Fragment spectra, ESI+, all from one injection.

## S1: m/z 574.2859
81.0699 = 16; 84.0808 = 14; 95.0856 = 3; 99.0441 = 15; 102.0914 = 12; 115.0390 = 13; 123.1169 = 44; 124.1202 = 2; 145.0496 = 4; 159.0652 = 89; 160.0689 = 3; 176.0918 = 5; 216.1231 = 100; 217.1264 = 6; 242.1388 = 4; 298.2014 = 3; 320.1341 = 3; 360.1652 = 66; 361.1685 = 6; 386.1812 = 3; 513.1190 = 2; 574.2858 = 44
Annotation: Best ion formula, uncertain: C27H44NO12+. Eluted at 238 s.
Peaks:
- 81.0699: C6H9+
- 84.0808: C5H10N+
- 99.0441: C5H7O2+
- 102.0914: C5H12NO+
- 115.0390: C5H7O3+
- 123.1169: C9H15+
- 145.0496: C6H9O4+
- 159.0652: C7H11O4+
- 176.0918: C7H14NO4+
- 216.1231: C10H18NO4+
- 242.1388: C12H20NO4+
- 360.1652: C16H26NO8+
- 574.2858: C27H44NO12+ (precursor)

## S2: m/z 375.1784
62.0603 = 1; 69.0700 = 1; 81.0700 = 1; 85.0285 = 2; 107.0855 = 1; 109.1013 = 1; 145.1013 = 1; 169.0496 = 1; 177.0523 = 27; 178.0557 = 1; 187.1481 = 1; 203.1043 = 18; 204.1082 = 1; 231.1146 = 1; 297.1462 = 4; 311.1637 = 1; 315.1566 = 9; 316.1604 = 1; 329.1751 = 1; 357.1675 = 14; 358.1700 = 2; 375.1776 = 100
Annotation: Likely formula C19H28O6 ([M+Na]+, ion C19H28NaO6+). Eluted at 243 s.
Peaks:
- 85.0285: C4H5O2+
- 109.1013: C8H13+
- 169.0496: C8H9O4+
- 177.0523: C8H10NaO3+ loss of C11H18O3
- 203.1043: C11H16NaO2+ loss of C8H12O4
- 297.1462: C17H22NaO3+ loss of C2H6O3
- 315.1566: C17H24NaO4+ loss of C2H4O2
- 357.1675: C19H26NaO5+ loss of H2O
- 375.1776: C19H28NaO6+ (precursor)

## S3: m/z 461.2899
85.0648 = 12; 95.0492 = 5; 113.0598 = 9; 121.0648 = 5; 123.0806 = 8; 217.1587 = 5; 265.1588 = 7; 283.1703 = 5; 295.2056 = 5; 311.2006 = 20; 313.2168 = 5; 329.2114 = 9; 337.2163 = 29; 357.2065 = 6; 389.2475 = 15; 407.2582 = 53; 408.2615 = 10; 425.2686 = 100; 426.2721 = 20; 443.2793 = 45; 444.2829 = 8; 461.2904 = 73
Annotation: Likely formula C27H40O6 ([M+H]+, ion C27H41O6+). Likely class: Steroids and steroid derivatives. Eluted at 238 s.
Peaks:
- 85.0648: C5H9O+
- 95.0492: C6H7O+
- 113.0598: C6H9O2+
- 121.0648: C8H9O+
- 123.0806: C8H11O+
- 217.1587: C15H21O+
- 283.1703: C19H23O2+ loss of C8H18O4
- 295.2056: C21H27O+ loss of C6H14O5
- 311.2006: C21H27O2+ loss of C6H14O4
- 313.2168: C21H29O2+ loss of C6H12O4
- 329.2114: C21H29O3+ loss of C6H12O3
- 357.2065: C22H29O4+ loss of C5H12O2
- 389.2475: C27H33O2+ loss of H8O4
- 407.2582: C27H35O3+ loss of 3 H2O
- 425.2686: C27H37O4+ loss of 2 H2O
- 443.2793: C27H39O5+ loss of H2O
- 461.2904: C27H41O6+ (precursor)

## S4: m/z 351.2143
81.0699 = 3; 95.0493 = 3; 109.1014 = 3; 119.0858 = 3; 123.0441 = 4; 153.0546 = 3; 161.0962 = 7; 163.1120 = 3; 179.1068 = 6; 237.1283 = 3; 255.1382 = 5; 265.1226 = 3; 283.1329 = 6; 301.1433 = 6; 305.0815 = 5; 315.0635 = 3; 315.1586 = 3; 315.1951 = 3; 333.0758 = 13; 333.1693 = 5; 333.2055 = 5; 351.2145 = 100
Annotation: Likely formula C18H32O5 ([M+Na]+, ion C18H32NaO5+). Eluted at 239 s.

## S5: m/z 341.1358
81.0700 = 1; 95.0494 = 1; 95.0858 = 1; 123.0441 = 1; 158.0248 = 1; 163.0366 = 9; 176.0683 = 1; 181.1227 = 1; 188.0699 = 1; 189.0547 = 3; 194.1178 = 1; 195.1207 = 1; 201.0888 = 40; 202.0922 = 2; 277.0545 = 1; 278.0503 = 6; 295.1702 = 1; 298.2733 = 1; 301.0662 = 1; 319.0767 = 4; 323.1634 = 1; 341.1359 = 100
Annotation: Unassigned. Eluted at 238 s.

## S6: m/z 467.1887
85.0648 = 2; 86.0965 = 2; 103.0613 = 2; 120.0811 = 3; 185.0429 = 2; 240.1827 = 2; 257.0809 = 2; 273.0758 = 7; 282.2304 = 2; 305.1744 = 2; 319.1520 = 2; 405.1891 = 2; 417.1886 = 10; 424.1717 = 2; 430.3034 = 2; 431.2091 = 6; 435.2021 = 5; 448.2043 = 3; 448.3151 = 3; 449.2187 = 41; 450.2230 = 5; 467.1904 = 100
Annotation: Best ion formula, uncertain: C21H32NaO10+. This scan alone may not settle the call. Eluted at 236 s.

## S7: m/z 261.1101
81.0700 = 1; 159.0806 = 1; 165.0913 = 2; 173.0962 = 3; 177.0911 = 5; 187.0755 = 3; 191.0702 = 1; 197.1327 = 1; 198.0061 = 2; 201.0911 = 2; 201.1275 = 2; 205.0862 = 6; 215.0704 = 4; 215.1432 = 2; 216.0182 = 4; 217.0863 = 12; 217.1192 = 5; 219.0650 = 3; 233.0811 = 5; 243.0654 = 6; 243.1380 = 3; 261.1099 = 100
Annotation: Likely calcium adduct ion: CaC7H22N2O4Na+. Eluted at 241 s.

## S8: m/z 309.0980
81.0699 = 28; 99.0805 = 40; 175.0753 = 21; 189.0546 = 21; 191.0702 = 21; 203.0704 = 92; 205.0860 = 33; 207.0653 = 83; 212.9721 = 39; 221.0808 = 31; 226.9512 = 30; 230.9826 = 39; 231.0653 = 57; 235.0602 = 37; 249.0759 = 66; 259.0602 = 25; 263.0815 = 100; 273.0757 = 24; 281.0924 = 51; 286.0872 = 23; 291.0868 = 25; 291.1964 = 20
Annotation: Neutral losses: H2O to 291.0868, C2H4O2 to 249.0759. By mass alone: 99.0805 C6H11O+, 81.0699 C6H9+. Eluted at 239 s.

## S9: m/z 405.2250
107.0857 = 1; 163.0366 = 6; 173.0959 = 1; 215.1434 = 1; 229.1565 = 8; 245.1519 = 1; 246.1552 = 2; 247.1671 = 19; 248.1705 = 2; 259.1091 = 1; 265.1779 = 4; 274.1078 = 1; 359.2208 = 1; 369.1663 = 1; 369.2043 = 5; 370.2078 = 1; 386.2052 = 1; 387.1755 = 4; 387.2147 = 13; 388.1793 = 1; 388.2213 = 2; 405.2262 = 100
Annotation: Likely formula C21H34O6 ([M+Na]+, ion C21H34NaO6+). Eluted at 240 s.
Peaks:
- 163.0366: C7H8NaO3+
- 215.1434: C15H19O+ loss of C6H15NaO5
- 229.1565: C14H22NaO+ loss of C7H12O5
- 245.1519: C14H22NaO2+ loss of C7H12O4
- 247.1671: C14H24NaO2+ loss of C7H10O4
- 265.1779: C14H26NaO3+ loss of C7H8O3
- 387.2147: C21H32NaO5+ loss of H2O
- 405.2262: C21H34NaO6+ (precursor)

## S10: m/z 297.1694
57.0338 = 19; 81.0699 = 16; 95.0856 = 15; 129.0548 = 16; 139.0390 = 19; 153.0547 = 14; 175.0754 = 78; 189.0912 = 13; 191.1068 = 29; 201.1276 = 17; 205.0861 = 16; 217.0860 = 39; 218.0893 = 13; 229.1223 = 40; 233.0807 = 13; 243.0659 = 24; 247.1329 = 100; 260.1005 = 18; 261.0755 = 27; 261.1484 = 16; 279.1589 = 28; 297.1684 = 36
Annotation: Likely formula C16H24O5 ([M+H]+, ion C16H25O5+). Eluted at 235 s.
Peaks:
- 57.0338: C3H5O+
- 81.0699: C6H9+
- 95.0856: C7H11+
- 129.0548: C6H9O3+ loss of C10H16O2
- 139.0390: C7H7O3+ loss of C9H18O2
- 153.0547: C8H9O3+ loss of C8H16O2
- 191.1068: C12H15O2+ loss of C4H10O3
- 201.1276: C14H17O+ loss of C2H8O4
- 217.0860: C13H13O3+ loss of C3H12O2
- 229.1223: C15H17O2+ loss of CH8O3
- 247.1329: C15H19O3+ loss of CH6O2
- 261.1484: C16H21O3+ loss of 2 H2O
- 279.1589: C16H23O4+ loss of H2O
- 297.1684: C16H25O5+ (precursor)

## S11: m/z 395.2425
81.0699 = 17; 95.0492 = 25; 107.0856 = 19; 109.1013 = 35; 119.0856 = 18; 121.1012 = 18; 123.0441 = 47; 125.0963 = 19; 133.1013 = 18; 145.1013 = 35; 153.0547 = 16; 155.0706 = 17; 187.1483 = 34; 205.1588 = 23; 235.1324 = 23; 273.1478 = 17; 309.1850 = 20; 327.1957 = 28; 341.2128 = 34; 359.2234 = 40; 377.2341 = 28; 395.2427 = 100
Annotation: Likely formula C22H34O6 ([M+H]+, ion C22H35O6+). Likely class: Prenol lipids. Eluted at 237 s.
Peaks:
- 81.0699: C6H9+
- 95.0492: C6H7O+
- 107.0856: C8H11+
- 109.1013: C8H13+
- 119.0856: C9H11+
- 123.0441: C7H7O2+
- 125.0963: C8H13O+
- 133.1013: C10H13+
- 145.1013: C11H13+
- 153.0547: C8H9O3+
- 155.0706: C8H11O3+
- 187.1483: C14H19+
- 205.1588: C14H21O+ loss of C8H14O5
- 235.1324: C14H19O3+ loss of C8H16O3
- 309.1850: C21H25O2+ loss of CH10O4
- 327.1957: C21H27O3+ loss of CH8O3
- 395.2427: C22H35O6+ (precursor)

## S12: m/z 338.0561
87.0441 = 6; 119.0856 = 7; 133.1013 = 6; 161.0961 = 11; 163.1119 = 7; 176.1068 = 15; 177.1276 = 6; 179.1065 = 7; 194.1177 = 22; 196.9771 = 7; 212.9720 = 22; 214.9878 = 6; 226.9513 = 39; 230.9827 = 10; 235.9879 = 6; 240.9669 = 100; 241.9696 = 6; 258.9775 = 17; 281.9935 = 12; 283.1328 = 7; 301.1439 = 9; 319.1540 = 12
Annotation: Likely inorganic or metal-containing ion. This scan alone may not settle the call. Eluted at 242 s.

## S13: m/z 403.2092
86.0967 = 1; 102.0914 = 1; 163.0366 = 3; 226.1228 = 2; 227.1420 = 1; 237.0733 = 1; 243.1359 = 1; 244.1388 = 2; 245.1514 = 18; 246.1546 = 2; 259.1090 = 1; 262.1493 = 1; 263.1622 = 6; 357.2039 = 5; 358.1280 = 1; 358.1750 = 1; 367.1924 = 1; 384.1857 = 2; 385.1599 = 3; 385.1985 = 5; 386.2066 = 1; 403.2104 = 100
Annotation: Likely formula C21H32O6 ([M+Na]+, ion C21H32NaO6+). Eluted at 240 s.
Peaks:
- 163.0366: C7H8NaO3+
- 237.0733: C10H14NaO5+ loss of C11H18O
- 243.1359: C14H20NaO2+ loss of C7H12O4
- 245.1514: C14H22NaO2+ loss of C7H10O4
- 263.1622: C14H24NaO3+ loss of C7H8O3
- 357.2039: C20H30NaO4+ loss of CH2O2
- 385.1985: C21H30NaO5+ loss of H2O
- 403.2104: C21H32NaO6+ (precursor)

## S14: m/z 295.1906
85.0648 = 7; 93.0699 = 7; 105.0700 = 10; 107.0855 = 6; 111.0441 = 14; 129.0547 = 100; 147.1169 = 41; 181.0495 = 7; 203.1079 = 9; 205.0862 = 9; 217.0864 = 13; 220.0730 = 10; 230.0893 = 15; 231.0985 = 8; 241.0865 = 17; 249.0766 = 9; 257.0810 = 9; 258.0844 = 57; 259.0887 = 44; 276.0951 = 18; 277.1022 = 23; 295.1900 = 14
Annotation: Best ion formula, uncertain: C17H27O4+. Eluted at 244 s.

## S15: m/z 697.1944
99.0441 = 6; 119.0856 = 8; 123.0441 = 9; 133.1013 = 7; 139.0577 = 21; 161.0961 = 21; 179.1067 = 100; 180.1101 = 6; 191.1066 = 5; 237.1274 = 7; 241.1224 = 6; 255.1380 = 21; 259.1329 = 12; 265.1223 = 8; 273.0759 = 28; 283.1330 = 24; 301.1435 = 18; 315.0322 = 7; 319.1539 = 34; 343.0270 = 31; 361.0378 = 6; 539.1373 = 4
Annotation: By mass alone: 133.1013 C10H13+, 123.0441 C7H7O2+, 119.0856 C9H11+, 99.0441 C5H7O2+. Eluted at 237 s.

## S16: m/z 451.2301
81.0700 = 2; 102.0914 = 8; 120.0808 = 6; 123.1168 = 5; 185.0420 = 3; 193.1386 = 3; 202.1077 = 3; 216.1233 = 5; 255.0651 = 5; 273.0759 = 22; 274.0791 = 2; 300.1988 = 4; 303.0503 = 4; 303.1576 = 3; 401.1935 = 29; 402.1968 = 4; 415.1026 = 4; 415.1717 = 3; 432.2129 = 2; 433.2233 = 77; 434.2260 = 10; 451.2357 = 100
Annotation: By mass alone: 123.1168 C9H15+, 120.0808 C8H10N+, 102.0914 C5H12NO+. Eluted at 242 s.

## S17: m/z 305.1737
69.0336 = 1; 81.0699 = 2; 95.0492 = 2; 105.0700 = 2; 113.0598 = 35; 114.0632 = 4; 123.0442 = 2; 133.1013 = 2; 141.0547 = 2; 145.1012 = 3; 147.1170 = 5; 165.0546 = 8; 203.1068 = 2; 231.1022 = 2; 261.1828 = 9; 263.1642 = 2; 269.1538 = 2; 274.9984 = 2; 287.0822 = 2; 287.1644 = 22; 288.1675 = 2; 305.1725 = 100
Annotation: Tentative formulas, best first: C13H26ClN4O2+, score 0.11. Neutral losses: H2O to 287.1644, CO2 to 261.1828. By mass alone: 147.1170 C11H15+, 145.1012 C11H13+, 133.1013 C10H13+, 123.0442 C7H7O2+, 113.0598 C6H9O2+, 105.0700 C8H9+, 95.0492 C6H7O+. Eluted at 245 s.

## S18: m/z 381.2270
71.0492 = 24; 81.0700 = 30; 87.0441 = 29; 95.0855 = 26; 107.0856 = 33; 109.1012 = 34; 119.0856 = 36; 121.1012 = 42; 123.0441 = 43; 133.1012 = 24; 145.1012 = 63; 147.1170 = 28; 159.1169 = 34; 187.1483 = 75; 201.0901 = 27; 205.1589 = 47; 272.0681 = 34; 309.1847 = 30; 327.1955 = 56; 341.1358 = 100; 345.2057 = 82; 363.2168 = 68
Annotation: Likely formula C21H32O6 ([M+H]+, ion C21H33O6+). Likely class: Prenol lipids. Eluted at 236 s.
Peaks:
- 71.0492: C4H7O+
- 81.0700: C6H9+
- 87.0441: C4H7O2+
- 95.0855: C7H11+
- 107.0856: C8H11+
- 109.1012: C8H13+
- 119.0856: C9H11+
- 123.0441: C7H7O2+
- 133.1012: C10H13+
- 145.1012: C11H13+
- 147.1170: C11H15+
- 159.1169: C12H15+
- 187.1483: C14H19+ loss of C7H14O6
- 205.1589: C14H21O+ loss of C7H12O5
- 309.1847: C21H25O2+ loss of H8O4
- 327.1955: C21H27O3+ loss of 3 H2O
- 345.2057: C21H29O4+ loss of 2 H2O
- 363.2168: C21H31O5+ loss of H2O

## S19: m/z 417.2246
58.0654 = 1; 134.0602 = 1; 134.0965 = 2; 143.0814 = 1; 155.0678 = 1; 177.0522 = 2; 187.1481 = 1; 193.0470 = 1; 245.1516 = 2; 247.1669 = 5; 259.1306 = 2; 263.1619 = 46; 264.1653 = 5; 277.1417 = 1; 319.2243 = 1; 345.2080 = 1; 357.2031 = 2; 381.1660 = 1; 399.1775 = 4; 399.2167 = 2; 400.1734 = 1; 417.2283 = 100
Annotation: Not annotated. Eluted at 240 s.

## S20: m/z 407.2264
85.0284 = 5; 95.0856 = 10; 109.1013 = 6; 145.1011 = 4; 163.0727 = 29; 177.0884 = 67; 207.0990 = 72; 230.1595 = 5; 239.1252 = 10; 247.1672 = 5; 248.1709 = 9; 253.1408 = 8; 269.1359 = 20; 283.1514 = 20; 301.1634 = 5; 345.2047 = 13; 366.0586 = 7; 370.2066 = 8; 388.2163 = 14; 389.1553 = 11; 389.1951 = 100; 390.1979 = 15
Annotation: Best ion formula, uncertain: C15H31N6O7+. Eluted at 242 s.

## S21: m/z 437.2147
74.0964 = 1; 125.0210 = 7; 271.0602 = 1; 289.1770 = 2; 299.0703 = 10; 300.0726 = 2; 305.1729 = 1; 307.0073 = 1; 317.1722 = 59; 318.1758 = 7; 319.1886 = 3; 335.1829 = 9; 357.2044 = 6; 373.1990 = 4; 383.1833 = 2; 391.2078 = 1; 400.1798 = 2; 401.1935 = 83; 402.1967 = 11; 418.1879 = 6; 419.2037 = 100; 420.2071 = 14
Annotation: Tentative formulas, best first: C21H34NaO8+, score 0.73. If right, neutral C21H34O8, [M+Na]+. Assuming C21H34NaO8+: assigned ions: 419.2037 C21H32NaO7+, 373.1990 C20H30NaO5+, 357.2044 C20H30NaO4+, 335.1829 C17H28NaO5+, 317.1722 C17H26NaO4+, 125.0210 C4H6NaO3+. Neutral losses: H2O to 419.2037, 2 H2O to 401.1935. Eluted at 238 s.

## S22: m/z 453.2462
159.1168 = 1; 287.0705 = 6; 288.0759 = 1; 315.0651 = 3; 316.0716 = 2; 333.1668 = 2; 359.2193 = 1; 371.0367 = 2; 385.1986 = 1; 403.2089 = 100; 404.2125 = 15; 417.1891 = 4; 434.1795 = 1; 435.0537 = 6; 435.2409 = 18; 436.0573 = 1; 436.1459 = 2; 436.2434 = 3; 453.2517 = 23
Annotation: Best ion formula, uncertain: C22H38NaO8+. Eluted at 237 s.

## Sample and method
Organism: Alternaria
Mass spectrometer: Q Exactive
Study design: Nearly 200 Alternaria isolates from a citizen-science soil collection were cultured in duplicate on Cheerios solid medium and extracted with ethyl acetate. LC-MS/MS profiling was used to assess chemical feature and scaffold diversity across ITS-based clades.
Material: fungal culture extract
Time: 3 weeks
Method: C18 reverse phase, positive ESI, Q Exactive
Extract: ethyl acetate
Title: Chemical and Genetic Fungal Diversity
